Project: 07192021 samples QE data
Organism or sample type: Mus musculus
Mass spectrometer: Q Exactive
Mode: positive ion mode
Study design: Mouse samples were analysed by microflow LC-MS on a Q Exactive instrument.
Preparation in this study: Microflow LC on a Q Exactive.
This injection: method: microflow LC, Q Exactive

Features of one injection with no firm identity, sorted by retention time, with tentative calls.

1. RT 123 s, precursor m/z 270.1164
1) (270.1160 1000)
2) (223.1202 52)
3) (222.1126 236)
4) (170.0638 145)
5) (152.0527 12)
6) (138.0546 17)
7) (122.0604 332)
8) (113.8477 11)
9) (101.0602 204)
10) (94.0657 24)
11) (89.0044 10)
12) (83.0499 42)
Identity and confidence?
Mass differences fit CH4S to 222.1126. Small ions: 122.0604 C7H8NO+, 101.0602 C5H9O2+, 94.0657 C6H8N+, 83.0499 C5H7O+. Candidate ion formulas, none certain: C13H20NO3S+ 0.82. The first would be C13H19NO3S as [M+H]+. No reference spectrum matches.

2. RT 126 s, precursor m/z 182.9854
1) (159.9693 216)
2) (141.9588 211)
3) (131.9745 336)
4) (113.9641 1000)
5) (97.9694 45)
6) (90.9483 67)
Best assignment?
Reads as inorganic or metal-containing ion. (p = 0.80)

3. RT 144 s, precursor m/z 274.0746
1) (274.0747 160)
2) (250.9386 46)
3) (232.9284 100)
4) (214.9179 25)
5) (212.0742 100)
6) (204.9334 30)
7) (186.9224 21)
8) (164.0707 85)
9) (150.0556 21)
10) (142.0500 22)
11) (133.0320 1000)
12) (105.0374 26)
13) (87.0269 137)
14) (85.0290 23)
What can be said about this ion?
Best ion formula, uncertain: C11H16NO5S+. Likely class: Carboxylic acids and derivatives. (p = 0.77)

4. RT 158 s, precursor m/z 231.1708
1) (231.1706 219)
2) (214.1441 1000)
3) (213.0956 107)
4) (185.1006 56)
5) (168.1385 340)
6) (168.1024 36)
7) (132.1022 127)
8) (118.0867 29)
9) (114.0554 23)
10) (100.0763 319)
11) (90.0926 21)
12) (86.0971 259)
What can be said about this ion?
Mass differences fit NH3 to 214.1441. Assigned ions: 214.1441 C11H20NO3+, 168.1385 C10H18NO+, 100.0763 C5H10NO+. [M+H]+ of C11H22N2O3; a weak lead is 2-(5-aminopentanoylamino)-4-methylpentanoic acid, CC(C)CC(NC(=O)CCCCN)C(=O)O or something close to it. Likely class: Carboxylic acids and derivatives. (p = 0.64).
Candidates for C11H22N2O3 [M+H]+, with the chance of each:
  2-(5-aminopentanoylamino)-4-methylpentanoic acid, CC(C)CC(NC(=O)CCCCN)C(=O)O, p=64%
  other, p=36%

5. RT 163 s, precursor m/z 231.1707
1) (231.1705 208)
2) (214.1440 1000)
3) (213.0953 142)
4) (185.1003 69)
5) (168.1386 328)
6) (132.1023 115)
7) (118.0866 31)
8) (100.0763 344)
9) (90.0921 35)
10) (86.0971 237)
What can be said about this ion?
Mass differences fit NH3 to 214.1440. Fragment formulas: 214.1440 C11H20NO3+, 168.1386 C10H18NO+, 100.0763 C5H10NO+, 86.0971 C5H12N+. [M+H]+ of C11H22N2O3; a weak lead is 2-(5-aminopentanoylamino)-4-methylpentanoic acid, CC(C)CC(NC(=O)CCCCN)C(=O)O or something close to it. Likely class: Carboxylic acids and derivatives. (p = 0.64).
Candidates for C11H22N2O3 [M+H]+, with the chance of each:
  2-(5-aminopentanoylamino)-4-methylpentanoic acid, CC(C)CC(NC(=O)CCCCN)C(=O)O, p=64%
  other, p=36%

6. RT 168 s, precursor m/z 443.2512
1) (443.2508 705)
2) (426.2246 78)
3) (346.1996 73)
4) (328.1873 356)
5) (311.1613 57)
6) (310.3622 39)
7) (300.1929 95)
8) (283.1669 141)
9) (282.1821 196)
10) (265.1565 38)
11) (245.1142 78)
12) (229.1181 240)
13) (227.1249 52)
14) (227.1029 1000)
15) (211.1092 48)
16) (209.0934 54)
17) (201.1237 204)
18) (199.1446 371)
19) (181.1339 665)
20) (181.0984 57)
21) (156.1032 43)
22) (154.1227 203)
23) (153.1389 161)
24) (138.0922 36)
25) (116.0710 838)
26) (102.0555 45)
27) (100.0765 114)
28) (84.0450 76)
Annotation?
Likely formula C20H34N4O7 ([M+H]+, ion C20H35N4O7+). Likely class: Carboxylic acids and derivatives. (p = 0.82)

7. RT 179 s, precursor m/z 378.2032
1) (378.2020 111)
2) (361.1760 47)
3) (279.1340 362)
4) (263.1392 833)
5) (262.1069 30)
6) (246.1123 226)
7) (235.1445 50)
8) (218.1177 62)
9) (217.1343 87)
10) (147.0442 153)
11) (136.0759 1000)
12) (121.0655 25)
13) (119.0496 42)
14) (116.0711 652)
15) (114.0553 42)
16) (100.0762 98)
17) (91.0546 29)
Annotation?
Assigned ions: 263.1392 C14H19N2O3+, 136.0759 C8H10NO+, 116.0711 C5H10NO2+. [M+H]+ of C19H27N3O5; a weak lead is Val-Tyr-Pro, CC(C)C(N)C(=O)NC(Cc1ccc(O)cc1)C(=O)N1CCCC1C(=O)O or something close to it. Likely class: Carboxylic acids and derivatives. (p = 0.52).
Candidates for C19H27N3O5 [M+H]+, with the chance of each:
  Val-Tyr-Pro, CC(C)C(N)C(=O)NC(Cc1ccc(O)cc1)C(=O)N1CCCC1C(=O)O, p=13%
  NCCCCC(=O)NC(Cc1ccc(O)cc1)C(=O)N1CCCC1C(=O)O (in silico), p=11%
  Tyr-Val-Pro, CC(C)C(NC(=O)C(N)Cc1ccc(O)cc1)C(=O)N1CCCC1C(=O)O, p=7%
  other, p=69%

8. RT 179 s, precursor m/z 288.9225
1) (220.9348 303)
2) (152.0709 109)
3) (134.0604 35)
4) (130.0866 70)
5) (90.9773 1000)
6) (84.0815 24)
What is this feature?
Formula: undetermined. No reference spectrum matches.

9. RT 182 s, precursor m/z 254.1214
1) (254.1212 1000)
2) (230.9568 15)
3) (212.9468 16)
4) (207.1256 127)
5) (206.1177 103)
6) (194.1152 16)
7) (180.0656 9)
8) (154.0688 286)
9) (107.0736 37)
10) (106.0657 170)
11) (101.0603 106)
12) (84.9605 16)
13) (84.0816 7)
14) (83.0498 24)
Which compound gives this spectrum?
Mass differences fit CH4S to 206.1177. Candidate ion formulas, none certain: C13H20NO2S+ 0.90. The first would be C13H19NO2S as [M+H]+. Assuming C13H20NO2S+: fragments: 206.1177 C12H16NO2+, 154.0688 C8H12NS+, 106.0657 C7H8N+, 101.0603 C5H9O2+, 83.0498 C5H7O+. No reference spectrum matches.

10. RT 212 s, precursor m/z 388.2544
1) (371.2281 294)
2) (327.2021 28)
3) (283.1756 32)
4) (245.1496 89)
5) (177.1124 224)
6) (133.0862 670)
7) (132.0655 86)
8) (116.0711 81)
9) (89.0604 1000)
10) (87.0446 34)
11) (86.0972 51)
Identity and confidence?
Mass differences fit NH3 to 371.2281. Fragment formulas: 133.0862 C6H13O3+, 89.0604 C4H9O2+. Likely Octaethylene glycol, OCCOCCOCCOCCOCCOCCOCCOCCO (C16H34O9, [M+NH4]+). Likely class: Organooxygen compounds. (p = 0.90).
Candidates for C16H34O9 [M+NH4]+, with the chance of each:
  Octaethylene glycol, OCCOCCOCCOCCOCCOCCOCCOCCO, p=90%
  other, p=10%

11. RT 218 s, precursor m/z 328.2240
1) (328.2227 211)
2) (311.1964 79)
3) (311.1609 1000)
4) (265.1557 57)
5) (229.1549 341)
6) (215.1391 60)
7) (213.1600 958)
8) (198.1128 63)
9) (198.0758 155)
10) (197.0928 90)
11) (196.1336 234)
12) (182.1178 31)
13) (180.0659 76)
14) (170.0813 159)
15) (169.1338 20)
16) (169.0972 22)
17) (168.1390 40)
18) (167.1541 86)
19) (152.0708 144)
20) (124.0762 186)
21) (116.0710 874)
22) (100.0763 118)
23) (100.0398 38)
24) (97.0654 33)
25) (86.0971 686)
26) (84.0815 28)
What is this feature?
Peaks explained: 229.1549 C11H21N2O3+, 213.1600 C11H21N2O2+, 116.0710 C5H10NO2+, 86.0971 C5H12N+. Likely formula C16H29N3O4 ([M+H]+, ion C16H30N3O4+). Likely class: Carboxylic acids and derivatives. (p = 0.94).
Candidates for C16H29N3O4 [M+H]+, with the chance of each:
  Val-Leu-Pro, CC(C)CC(NC(=O)C(N)C(C)C)C(=O)N1CCCC1C(=O)O, p=15%
  Val-Ile-Pro, CCC(C)C(NC(=O)C(N)C(C)C)C(=O)N1CCCC1C(=O)O, p=10%
  Ile-Val-Pro, CCC(C)C(N)C(=O)NC(C(=O)N1CCCC1C(=O)O)C(C)C, p=5%
  Leu-Val-Pro, CC(C)CC(N)C(=O)NC(C(=O)N1CCCC1C(=O)O)C(C)C, p=5%
  other, p=65%

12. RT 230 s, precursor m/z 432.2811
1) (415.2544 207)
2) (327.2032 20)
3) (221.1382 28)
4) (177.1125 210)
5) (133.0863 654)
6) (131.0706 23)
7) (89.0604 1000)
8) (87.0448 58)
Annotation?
Mass differences fit NH3 to 415.2544. Peaks explained: 133.0863 C6H13O3+, 89.0604 C4H9O2+. Likely Nonaethylene glycol, OCCOCCOCCOCCOCCOCCOCCOCCOCCO (C18H38O10, [M+NH4]+). Likely class: Organooxygen compounds. (p = 0.88).
Candidates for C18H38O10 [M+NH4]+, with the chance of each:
  Nonaethylene glycol, OCCOCCOCCOCCOCCOCCOCCOCCOCCO, p=88%
  other, p=12%

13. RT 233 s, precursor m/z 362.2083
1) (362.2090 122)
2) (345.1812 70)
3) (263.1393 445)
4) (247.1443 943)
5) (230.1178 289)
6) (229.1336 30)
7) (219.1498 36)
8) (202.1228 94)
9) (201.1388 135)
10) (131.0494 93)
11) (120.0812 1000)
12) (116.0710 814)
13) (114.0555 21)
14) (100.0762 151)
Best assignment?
Main product ions: 247.1443 C14H19N2O2+, 120.0812 C8H10N+. [M+H]+ of C19H27N3O4; a weak lead is Val-Phe-Pro, CC(C)C(N)C(=O)NC(Cc1ccccc1)C(=O)N1CCCC1C(=O)O or something close to it. Likely class: Carboxylic acids and derivatives. (p = 0.52)

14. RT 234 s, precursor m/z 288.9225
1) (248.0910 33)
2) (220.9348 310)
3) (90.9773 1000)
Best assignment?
Reads as inorganic or metal-containing ion. (p = 0.65)

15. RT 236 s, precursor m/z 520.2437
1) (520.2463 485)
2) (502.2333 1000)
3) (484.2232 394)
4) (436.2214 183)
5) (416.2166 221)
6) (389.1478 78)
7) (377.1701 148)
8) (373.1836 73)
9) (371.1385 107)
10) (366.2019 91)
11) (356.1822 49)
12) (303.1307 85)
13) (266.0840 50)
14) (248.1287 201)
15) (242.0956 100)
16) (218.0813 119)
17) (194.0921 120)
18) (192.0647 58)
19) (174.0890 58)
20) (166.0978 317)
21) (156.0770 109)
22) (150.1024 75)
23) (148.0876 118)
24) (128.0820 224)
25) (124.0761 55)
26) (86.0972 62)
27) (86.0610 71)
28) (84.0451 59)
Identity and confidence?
Mass differences fit H2O to 502.2333, 2 H2O to 484.2232. Small ions: 166.0978 C8H12N3O+, 156.0770 C6H10N3O2+, 150.1024 C8H12N3+, 148.0876 C8H10N3+, 128.0820 C5H10N3O+, 86.0972 C5H12N+, 86.0610 C4H8NO+, 84.0451 C4H6NO+. Formula: undetermined. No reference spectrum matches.

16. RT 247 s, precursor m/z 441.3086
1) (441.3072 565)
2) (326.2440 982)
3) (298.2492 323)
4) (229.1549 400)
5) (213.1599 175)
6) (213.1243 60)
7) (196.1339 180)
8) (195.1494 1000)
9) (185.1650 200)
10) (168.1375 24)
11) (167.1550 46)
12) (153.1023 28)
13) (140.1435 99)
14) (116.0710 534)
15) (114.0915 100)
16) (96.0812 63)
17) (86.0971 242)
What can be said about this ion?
Peaks explained: 326.2440 C17H32N3O3+, 298.2492 C16H32N3O2+, 229.1549 C11H21N2O3+, 195.1494 C11H19N2O+, 116.0710 C5H10NO2+, 86.0971 C5H12N+. Likely formula C22H40N4O5 ([M+H]+, ion C22H41N4O5+). (p = 0.75)

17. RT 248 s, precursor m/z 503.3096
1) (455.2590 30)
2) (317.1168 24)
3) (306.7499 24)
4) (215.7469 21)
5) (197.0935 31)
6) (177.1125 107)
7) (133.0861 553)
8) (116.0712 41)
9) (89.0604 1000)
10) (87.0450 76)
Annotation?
Small ions: 133.0861 C6H13O3+, 89.0604 C4H9O2+, 87.0450 C4H7O2+. Commonly read as 133.0861 (polyethylene glycol unit), 89.0604 (polyethylene glycol unit), though other structures fit. Formula: undetermined. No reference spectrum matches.

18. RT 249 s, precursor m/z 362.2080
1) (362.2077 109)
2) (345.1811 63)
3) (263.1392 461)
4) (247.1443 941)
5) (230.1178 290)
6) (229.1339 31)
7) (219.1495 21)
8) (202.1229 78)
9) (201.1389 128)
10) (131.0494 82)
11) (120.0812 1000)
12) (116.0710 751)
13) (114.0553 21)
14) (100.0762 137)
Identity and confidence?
[M+H]+ of C19H27N3O4; a weak lead is Val-Phe-Pro, CC(C)C(N)C(=O)NC(Cc1ccccc1)C(=O)N1CCCC1C(=O)O or something close to it. Likely class: Carboxylic acids and derivatives. (p = 0.52)

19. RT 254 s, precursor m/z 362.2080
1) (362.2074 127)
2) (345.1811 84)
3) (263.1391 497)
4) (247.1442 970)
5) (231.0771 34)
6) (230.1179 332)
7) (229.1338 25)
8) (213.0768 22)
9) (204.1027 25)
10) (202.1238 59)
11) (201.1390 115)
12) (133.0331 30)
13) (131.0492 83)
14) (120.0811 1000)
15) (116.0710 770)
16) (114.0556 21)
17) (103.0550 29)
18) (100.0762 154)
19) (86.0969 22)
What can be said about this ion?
Assigned ions: 247.1442 C14H19N2O2+, 120.0811 C8H10N+, 116.0710 C5H10NO2+. [M+H]+ of C19H27N3O4; a weak lead is Val-Phe-Pro, CC(C)C(N)C(=O)NC(Cc1ccccc1)C(=O)N1CCCC1C(=O)O or something close to it. Likely class: Carboxylic acids and derivatives. (p = 0.52)
